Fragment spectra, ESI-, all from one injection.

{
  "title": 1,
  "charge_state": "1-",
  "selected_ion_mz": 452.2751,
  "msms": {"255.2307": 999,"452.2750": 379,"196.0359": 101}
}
Main product ions: 255.2307 C16H31O2-, 196.0359 C5H11NO5P-. Probably LPE 16:0, C21H44NO7P, as [M-H]-. RT = 2.1 min Collision energy 25.

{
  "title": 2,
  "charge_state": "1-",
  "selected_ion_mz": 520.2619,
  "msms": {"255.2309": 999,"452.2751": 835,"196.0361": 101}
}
A weak lead: LPE 16:0, C21H44NO7P, [M-H+HCOONa]-. Another ion of the same compound would help confirm this. RT = 2.2 min Collision energy 25.

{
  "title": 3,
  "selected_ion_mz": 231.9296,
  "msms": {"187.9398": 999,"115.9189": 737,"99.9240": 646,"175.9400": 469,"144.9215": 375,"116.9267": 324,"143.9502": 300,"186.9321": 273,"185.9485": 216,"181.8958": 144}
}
Likely inorganic or metal-containing ion. RT = 2.3 min Collision energy 25.

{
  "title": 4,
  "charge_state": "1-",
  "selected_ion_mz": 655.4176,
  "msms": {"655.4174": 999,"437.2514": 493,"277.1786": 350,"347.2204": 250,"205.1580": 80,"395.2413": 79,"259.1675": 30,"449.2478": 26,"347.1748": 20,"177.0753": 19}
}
Assigned ions: 437.2514 C24H37O7-, 395.2413 C22H35O6-, 347.2204 C21H31O4-, 277.1786 C17H25O3-, 259.1675 C17H23O2-, 205.1580 C14H21O-. [M-H]- of C39H60O8; a weak lead is CC(C)(C)c1cc(CCC(=O)OCC(CO)(CO)COC(=O)CCc2cc(C(C)(C)C)c(O)c(C(C)(C)C)c2)cc(C(C)(C)C)c1O or something close to it. Likely class: Benzene and substituted derivatives. RT = 2.4 min Collision energy 25.
Structure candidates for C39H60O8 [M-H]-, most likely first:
  CC(C)(C)c1cc(CCC(=O)OCC(CO)(CO)COC(=O)CCc2cc(C(C)(C)C)c(O)c(C(C)(C)C)c2)cc(C(C)(C)C)c1O 0.38
  not listed 0.62

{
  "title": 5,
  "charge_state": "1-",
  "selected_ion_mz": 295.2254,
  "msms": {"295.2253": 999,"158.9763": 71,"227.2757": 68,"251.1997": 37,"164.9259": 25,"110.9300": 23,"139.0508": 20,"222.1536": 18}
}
Composition C18H31O3-; not identified further. This scan alone may not settle the call. RT = 2.1 min Collision energy 25.

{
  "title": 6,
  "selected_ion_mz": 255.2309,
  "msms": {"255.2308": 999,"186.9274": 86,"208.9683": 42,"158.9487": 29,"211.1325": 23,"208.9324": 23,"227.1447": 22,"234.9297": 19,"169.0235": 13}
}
Best ion formula, uncertain: C16H31O2-. Possibly formed in the source. RT = 2.2 min Collision energy 25.

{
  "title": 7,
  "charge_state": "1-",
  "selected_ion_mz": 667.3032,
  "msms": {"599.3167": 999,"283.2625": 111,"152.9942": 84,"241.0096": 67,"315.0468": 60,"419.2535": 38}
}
Probably LPI 18:0, C27H53O12P, as [M-H+HCOONa]-. Another ion of the same compound would help confirm this. RT = 2.3 min Collision energy 25.

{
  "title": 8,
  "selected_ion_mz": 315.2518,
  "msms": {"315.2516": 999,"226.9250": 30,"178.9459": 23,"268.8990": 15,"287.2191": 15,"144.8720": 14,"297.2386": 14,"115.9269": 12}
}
Composition C18H35O4-; not identified further. This scan alone may not settle the call. RT = 2.4 min Collision energy 25.

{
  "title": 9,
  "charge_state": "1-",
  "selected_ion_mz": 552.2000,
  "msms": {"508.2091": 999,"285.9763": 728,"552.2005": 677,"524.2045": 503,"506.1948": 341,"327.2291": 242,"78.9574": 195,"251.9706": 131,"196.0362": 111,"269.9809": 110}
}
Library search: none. Formula: undetermined. Precursor loses CO to 524.2045, CO2 to 508.2091, CH2O2 to 506.1948. RT = 2.2 min Collision energy 25.

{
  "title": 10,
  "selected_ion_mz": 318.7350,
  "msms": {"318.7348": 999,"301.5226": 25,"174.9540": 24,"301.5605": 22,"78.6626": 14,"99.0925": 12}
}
Likely inorganic or metal-containing ion. This scan alone may not settle the call. RT = 2.3 min Collision energy 25.

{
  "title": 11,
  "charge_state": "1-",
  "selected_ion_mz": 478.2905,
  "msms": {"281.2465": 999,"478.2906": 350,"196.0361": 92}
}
Peaks explained: 281.2465 C18H33O2-, 196.0361 C5H11NO5P-. A weak lead: LPE 18:1, C23H46NO7P, [M-H]-. RT = 2.3 min Collision energy 25.

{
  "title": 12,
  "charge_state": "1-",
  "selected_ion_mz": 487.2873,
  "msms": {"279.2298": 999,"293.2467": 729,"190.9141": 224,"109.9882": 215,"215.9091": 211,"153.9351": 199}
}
Composition C25H43O9-; not identified further. This scan alone may not settle the call. Some main peaks are unassigned, so the spectrum may be mixed. RT = 2.1 min Collision energy 25.

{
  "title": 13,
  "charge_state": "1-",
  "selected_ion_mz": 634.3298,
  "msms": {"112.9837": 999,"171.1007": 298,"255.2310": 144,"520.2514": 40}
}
Composition C28H54NNaO11P-; not identified further. Another ion of the same compound would help confirm this. Some main peaks are unassigned, so the spectrum may be mixed. RT = 2.2 min Collision energy 25.

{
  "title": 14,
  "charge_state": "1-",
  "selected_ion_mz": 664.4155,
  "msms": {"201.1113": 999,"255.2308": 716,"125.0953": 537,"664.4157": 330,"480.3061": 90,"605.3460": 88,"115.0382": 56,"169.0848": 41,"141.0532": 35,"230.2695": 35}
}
Assigned ions: 255.2308 C16H31O2-, 201.1113 C10H17O4-, 125.0953 C8H13O-. Likely formula C33H64NO10P ([M-H]-, ion C33H63NO10P-). Likely class: Glycerophospholipids. RT = 2.3 min Collision energy 25.

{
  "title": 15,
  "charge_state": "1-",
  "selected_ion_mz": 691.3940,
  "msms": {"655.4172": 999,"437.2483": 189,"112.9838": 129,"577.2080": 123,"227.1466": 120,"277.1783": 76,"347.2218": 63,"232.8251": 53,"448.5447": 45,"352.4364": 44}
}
[M+Cl]- of C39H60O8; best candidate, uncertain: CC(C)(C)c1cc(CCC(=O)OCC(CO)(CO)COC(=O)CCc2cc(C(C)(C)C)c(O)c(C(C)(C)C)c2)cc(C(C)(C)C)c1O. Another ion of the same compound would help confirm this. RT = 2.4 min Collision energy 25.

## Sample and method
MS platform: Thermo Q Exactive Plus Orbitrap
Method: negative mode, reversed phase C18
Run type: pooled QC
Run details: material: Liver; chromatography: Reversed phase; ACQUITY UPLC CSH C18 (100 x 2.1mm,1.7um)
Study: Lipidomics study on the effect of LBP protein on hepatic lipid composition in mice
